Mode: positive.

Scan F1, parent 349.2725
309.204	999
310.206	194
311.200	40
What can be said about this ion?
Ion formula probably C20H38NaO3+. This ion alone may not settle the call. Some main peaks are unassigned, so the spectrum may be mixed. Retention 417 s.

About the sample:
Source: Cyanobacteria
MS platform: maXis
Preparation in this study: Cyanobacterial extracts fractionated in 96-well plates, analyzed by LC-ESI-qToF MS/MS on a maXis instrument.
Method: LC-ESI-qToF MS/MS, maXis
Dataset: Cyanobacteria
